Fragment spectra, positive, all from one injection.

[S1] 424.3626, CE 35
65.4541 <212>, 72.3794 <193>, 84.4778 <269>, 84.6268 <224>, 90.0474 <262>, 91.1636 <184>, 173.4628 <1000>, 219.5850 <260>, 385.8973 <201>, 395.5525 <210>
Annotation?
Ion formula probably C22H50NO6+. This scan alone may not settle the call. Much of the strong signal is not assigned to this ion. tR 18 s.

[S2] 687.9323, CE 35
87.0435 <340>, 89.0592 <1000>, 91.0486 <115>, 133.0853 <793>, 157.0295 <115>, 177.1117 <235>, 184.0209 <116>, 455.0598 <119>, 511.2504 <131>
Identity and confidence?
No confident formula. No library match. The spectrum may be mixed. tR 20 s.

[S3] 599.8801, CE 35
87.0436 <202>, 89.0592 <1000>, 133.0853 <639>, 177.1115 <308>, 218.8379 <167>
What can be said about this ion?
No confident formula. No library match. The spectrum may be mixed. tR 9 s.

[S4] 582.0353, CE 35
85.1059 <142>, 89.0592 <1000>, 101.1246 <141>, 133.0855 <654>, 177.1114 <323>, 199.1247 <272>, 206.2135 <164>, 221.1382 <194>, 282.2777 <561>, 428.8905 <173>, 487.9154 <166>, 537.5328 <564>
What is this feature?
No confident formula. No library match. The spectrum may be mixed. tR 19 s.

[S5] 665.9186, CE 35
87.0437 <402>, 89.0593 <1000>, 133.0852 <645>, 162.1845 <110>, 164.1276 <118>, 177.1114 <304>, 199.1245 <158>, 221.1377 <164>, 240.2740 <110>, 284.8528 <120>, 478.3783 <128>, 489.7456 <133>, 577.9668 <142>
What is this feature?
No confident formula. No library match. The spectrum may be mixed. tR 8 s.

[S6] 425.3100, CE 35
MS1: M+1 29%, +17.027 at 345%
89.0595 <758> C4H9O2+, 110.0370 <620>, 133.0856 <1000> C6H13O3+, 166.7928 <651>
What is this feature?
Ion formula probably C21H45O8+. Estimated probability 0.60. tR 10 s.
Structure candidates for C21H44O8 [M+H]+, most likely first: CCCCOCCOCCOCCOCCOCC(O)COCCOCCCC (15%) | CCCCOCCOCC(O)C(CCO)OCCOCCC(O)COCCCC (3%) | not listed (82%)

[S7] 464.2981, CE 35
68.9670 <246>, 85.1107 <272>, 89.0592 <1000>, 133.0853 <494>, 149.0222 <252> C8H5O3+, 177.1113 <305>, 195.1215 <407> C8H19O5+, 202.1235 <253>, 317.1761 <216>, 397.9804 <222>, 402.4130 <253>
Annotation?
Ion formula probably C26H42NO6+. This scan alone may not settle the call. Estimated probability 0.79. tR 21 s.

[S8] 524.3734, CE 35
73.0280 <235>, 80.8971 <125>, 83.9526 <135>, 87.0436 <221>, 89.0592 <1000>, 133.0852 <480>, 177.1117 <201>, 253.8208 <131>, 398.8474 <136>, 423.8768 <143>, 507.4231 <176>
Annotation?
No confident formula. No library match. The spectrum may be mixed. tR 17 s.

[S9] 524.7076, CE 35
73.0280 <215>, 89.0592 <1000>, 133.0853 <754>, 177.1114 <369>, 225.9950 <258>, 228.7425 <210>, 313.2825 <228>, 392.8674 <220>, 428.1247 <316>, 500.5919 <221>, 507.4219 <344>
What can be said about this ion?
No confident formula. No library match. The spectrum may be mixed. tR 15 s.

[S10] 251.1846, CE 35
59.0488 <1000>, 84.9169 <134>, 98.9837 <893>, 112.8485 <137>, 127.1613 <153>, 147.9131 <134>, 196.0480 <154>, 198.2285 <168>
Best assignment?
Ion formula probably C12H27O5+. Much of the strong signal is not assigned to this ion. tR 11 s.

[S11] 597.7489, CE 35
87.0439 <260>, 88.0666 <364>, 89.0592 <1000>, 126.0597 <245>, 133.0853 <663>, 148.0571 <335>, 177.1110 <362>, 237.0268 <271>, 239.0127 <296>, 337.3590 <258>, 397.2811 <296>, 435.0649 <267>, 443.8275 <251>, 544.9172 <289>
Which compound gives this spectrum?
No confident formula. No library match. The spectrum may be mixed. tR 17 s.

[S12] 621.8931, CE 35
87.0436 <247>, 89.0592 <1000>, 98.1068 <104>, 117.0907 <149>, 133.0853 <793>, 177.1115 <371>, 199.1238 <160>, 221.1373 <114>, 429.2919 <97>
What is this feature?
No confident formula. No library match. The spectrum may be mixed. tR 11 s.

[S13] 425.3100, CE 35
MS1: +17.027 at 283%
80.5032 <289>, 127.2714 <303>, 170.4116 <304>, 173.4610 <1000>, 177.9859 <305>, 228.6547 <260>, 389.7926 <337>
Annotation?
Ion formula probably C21H45O8+. This scan alone may not settle the call. Much of the strong signal is not assigned to this ion. tR 7 s.

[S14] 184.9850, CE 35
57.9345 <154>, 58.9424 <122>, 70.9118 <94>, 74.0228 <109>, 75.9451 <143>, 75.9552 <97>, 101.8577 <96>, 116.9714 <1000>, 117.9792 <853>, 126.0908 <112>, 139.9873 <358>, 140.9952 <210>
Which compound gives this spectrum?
Reads as inorganic or metal-containing ion. Estimated probability 0.80. tR 17 s.

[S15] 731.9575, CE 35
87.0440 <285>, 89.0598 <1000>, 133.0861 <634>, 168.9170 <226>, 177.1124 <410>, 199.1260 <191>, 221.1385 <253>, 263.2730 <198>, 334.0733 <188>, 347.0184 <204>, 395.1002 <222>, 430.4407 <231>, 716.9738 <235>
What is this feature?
No confident formula. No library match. The spectrum may be mixed. tR 15 s.

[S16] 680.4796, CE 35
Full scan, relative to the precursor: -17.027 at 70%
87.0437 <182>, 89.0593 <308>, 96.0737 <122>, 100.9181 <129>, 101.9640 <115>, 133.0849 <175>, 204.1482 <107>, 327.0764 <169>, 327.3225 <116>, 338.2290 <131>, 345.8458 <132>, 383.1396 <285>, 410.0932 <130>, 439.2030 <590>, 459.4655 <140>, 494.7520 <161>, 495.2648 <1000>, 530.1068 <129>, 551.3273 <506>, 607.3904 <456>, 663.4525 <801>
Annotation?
[M+NH4]+ of C42H63O4P; best candidate, uncertain: Tris(2,4-di-tert-butylphenyl)phosphate, CC(C)(C)c1ccc(OP(=O)(Oc2ccc(C(C)(C)C)cc2C(C)(C)C)Oc2ccc(C(C)(C)C)cc2C(C)(C)C)c(C(C)(C)C)c1. tR 17 s.

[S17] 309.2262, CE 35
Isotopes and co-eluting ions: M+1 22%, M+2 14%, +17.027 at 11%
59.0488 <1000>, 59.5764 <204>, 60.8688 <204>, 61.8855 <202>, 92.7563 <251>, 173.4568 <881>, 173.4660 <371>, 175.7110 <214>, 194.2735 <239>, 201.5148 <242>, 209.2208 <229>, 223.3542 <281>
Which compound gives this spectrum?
[M+H]+ of C15H32O6; best candidate, uncertain: PPG (5), CC(O)COC(C)COC(C)COC(C)COC(C)CO. Much of the strong signal is not assigned to this ion. tR 16 s.

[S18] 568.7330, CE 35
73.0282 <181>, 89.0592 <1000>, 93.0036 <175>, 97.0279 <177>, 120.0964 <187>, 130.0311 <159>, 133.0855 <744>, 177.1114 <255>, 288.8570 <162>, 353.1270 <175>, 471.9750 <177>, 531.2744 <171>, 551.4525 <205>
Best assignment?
No confident formula. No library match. The spectrum may be mixed. tR 12 s.

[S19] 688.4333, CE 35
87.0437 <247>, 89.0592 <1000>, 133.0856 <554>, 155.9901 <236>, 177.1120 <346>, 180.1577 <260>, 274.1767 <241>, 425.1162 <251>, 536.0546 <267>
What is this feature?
No confident formula. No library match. The spectrum may be mixed. tR 17 s.

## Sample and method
Organism: Homo sapiens
Instrument: Obitrap ID-X Tribrid
Decomposition stage: Skeletonised
Method: HILIC, positive ESI, metabolomics
Time: 834 days post-mortem
Material: tibial bone
Clinical group: deceased body donor
Title: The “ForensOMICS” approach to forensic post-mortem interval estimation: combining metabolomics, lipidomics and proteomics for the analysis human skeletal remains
